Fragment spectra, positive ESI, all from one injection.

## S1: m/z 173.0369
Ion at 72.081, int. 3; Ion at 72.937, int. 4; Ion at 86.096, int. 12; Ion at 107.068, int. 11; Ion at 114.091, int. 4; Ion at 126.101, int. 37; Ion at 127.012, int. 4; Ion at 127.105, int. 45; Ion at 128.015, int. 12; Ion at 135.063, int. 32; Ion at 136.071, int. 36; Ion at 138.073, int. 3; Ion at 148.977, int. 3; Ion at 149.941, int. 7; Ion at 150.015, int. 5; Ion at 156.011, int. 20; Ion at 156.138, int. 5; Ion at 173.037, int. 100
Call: Mass differences fit NH3 to 156.011, CH3NO to 128.015. Observed at 7.3 min.

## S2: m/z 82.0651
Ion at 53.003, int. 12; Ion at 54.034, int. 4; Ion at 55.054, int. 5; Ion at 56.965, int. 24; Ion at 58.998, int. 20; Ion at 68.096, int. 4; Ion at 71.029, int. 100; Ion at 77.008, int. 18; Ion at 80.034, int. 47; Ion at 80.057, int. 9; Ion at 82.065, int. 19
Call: The ion is C5H8N+. Another ion of the same compound would help confirm this. Some main peaks are unassigned, so the spectrum may be mixed. Observed at 7.4 min.

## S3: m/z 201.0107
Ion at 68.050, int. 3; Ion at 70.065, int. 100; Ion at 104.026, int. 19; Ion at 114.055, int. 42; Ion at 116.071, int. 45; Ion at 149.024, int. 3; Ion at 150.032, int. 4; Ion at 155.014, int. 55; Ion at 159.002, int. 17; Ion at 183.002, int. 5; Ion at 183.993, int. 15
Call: Unknown. Observed at 7.4 min.

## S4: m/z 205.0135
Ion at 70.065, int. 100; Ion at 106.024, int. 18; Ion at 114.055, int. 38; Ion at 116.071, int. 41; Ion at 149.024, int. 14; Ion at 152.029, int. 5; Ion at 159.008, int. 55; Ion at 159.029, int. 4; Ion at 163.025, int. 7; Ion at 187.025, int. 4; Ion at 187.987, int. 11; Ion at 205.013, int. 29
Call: Mass differences fit NH3 to 187.987, CH2O2 to 159.008. Observed at 7.4 min.

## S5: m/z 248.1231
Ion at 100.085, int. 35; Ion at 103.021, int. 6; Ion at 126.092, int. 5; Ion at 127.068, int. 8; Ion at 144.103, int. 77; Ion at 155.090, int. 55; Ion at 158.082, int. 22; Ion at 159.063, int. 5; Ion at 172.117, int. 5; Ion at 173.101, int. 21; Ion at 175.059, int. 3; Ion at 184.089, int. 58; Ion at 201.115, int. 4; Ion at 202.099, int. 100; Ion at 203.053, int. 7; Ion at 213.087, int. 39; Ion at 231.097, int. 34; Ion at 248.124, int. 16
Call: Mass differences fit NH3 to 231.097, H2O + NH3 to 213.087. Small ions: 158.082 C7H12NO3+, 144.103 C7H14NO2+. Observed at 7.4 min.

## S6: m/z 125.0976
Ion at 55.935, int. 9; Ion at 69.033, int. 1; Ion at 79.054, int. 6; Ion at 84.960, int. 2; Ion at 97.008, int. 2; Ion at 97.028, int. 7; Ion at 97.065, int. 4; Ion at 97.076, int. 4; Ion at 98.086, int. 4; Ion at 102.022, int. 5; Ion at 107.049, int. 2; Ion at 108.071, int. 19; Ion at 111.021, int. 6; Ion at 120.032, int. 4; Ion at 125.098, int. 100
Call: Mass differences fit NH3 to 108.071, HCN to 98.086. Small ions: 97.065 C6H9O+, 79.054 C6H7+, 69.033 C4H5O+. Observed at 7.4 min.

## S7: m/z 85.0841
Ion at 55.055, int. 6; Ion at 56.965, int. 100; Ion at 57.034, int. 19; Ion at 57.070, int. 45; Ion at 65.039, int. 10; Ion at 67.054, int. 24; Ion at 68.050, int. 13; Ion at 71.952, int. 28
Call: The ion is C5H10N+. The selected precursor is its M+1 isotope peak. Observed at 7.4 min.

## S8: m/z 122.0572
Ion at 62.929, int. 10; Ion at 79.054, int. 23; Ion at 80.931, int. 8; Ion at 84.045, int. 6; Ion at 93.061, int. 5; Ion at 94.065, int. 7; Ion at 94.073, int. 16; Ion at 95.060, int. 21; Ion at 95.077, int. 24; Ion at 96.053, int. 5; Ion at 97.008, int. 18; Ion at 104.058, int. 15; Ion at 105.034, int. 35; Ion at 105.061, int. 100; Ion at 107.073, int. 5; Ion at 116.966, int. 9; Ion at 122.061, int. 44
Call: Best ion formula, uncertain: C5H9NNaO+. Another ion of the same compound would help confirm this. Observed at 7.4 min.

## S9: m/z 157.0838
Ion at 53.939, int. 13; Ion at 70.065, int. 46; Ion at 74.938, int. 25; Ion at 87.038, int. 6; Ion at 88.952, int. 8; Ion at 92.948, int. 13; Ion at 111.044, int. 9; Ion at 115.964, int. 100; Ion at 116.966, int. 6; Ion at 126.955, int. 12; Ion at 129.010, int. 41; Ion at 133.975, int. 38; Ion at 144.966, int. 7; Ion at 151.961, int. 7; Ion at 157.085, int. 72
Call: Small ions: 111.044 C6H7O2+. Observed at 7.4 min.

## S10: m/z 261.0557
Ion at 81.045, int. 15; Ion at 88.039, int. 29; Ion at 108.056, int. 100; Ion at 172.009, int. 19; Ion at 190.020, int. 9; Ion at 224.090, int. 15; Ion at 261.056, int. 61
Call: Small ions: 108.056 C5H6N3+, 88.039 C3H6NO2+, 81.045 C4H5N2+. Observed at 7.4 min.

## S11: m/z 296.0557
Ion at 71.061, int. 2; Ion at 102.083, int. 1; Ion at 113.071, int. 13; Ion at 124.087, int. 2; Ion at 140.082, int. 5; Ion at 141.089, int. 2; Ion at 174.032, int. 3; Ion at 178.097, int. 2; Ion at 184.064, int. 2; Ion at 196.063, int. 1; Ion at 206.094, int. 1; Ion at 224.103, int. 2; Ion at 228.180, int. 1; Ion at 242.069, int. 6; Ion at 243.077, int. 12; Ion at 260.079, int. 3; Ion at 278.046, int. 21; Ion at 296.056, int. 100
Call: Best ion formula, uncertain: C11H15NNaO5S+. Another ion of the same compound would help confirm this. Observed at 7.4 min.

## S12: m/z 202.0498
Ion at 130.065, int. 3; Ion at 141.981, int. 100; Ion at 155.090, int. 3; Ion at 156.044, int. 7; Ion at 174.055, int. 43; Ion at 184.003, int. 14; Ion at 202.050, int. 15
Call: The ion is C11H8NO3+. Some main peaks are unassigned, so the spectrum may be mixed. Observed at 7.4 min.

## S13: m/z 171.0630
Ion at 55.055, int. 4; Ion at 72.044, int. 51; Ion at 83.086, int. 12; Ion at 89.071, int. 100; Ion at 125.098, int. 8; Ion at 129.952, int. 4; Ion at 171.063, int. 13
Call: Best ion formula, uncertain: C6H12NaO4+. Observed at 7.4 min.

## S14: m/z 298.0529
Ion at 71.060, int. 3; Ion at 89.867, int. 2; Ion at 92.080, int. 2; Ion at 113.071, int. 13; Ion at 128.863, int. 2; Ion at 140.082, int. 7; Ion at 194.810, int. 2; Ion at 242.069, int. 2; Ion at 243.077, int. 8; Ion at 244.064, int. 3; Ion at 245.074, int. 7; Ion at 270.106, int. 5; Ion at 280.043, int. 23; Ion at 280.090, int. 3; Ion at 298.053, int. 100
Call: Mass differences fit H2O to 280.043. Small ions: 71.060 C3H7N2+. Observed at 7.4 min.

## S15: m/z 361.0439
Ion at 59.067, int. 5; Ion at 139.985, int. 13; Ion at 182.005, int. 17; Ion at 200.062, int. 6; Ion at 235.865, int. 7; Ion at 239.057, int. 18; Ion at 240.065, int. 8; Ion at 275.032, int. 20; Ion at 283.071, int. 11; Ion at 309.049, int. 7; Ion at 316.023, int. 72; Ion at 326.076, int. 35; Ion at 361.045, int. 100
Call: Mass differences fit CH3NO to 316.023. Ranked ion formulas (unconfirmed): C14H18ClN2O3S2+ (69% of fragment height). Observed at 7.5 min.

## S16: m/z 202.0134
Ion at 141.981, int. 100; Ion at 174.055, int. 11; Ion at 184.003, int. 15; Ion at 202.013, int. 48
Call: Likely calcium adduct ion: CaC4H8N3O4+. Observed at 7.5 min.

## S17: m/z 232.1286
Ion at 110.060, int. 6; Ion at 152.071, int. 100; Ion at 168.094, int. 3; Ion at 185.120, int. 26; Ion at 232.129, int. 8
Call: Small ions: 110.060 C6H8NO+. Ranked ion formulas (unconfirmed): C9H18N3O4+ (57% of fragment height). Observed at 7.5 min.

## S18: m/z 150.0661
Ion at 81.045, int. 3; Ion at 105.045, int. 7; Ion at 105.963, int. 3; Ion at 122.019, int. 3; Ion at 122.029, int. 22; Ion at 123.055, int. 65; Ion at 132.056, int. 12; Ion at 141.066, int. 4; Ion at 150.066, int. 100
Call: Ion C7H8N3O+, likely [M+H]+ of C7H7N3O; structure open. Observed at 7.5 min.
Peak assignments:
81.045: C4H5N2+ loss of C3H3NO
105.045: C6H5N2+ loss of CH3NO
123.055: C6H7N2O+ loss of HCN
132.056: C7H6N3+ loss of H2O
150.066: C7H8N3O+ precursor

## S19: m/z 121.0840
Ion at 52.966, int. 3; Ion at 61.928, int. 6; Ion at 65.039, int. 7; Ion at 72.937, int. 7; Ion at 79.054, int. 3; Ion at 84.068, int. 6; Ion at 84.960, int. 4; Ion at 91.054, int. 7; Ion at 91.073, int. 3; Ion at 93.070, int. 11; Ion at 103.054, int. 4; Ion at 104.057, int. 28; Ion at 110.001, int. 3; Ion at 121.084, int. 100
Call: The ion is C8H10N+. The selected precursor is its M+1 isotope peak. Observed at 7.5 min.

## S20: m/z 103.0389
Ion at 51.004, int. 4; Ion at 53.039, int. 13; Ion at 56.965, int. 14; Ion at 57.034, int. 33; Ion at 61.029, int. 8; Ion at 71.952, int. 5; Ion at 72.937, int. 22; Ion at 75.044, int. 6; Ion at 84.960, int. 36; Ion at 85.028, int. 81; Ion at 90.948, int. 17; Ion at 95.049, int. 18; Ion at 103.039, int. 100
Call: Ion C4H7O3+, likely [M+H]+ of C4H6O3; structure open. Observed at 7.5 min.

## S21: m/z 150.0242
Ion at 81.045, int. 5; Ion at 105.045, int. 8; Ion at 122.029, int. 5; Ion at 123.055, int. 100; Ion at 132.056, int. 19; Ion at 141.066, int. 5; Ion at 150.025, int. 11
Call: Small ions: 105.045 C6H5N2+. Observed at 7.5 min.

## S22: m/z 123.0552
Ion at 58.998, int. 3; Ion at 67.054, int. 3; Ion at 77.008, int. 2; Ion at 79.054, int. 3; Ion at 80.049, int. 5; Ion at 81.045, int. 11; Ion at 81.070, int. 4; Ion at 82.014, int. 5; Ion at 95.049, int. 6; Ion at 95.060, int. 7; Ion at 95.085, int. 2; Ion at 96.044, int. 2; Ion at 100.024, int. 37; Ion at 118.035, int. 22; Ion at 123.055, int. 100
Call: Best ion formula, uncertain: C6H7N2O+. Observed at 7.5 min.

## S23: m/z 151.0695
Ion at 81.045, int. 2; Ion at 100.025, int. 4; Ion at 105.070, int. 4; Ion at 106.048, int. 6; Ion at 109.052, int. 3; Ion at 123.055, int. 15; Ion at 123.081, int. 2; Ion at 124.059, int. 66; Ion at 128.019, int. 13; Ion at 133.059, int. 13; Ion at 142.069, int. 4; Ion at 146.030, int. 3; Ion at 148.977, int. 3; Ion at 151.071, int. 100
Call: The ion is C7H8N3O+. The selected precursor is its M+1 isotope peak. Observed at 7.5 min.

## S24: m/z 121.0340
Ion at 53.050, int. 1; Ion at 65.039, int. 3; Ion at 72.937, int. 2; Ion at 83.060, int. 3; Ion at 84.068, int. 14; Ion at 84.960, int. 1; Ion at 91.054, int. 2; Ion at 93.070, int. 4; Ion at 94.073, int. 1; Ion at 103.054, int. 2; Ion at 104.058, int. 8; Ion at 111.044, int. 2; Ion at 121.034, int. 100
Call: Not annotated. Observed at 7.6 min.

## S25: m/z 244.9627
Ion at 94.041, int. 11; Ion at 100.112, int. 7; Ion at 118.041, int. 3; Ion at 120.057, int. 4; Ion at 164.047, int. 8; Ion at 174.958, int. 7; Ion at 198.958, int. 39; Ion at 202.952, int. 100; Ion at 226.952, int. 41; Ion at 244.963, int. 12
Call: Likely inorganic or metal-containing ion. Observed at 7.6 min.

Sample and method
Organism or sample type: Homo sapiens
Preparation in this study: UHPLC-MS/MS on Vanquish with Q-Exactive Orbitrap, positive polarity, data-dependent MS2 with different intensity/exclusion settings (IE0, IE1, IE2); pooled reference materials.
Material: serum (reference material SRM 909c)
Method: LC-MS/MS positive, data-dependent MS2 setting IE1
Data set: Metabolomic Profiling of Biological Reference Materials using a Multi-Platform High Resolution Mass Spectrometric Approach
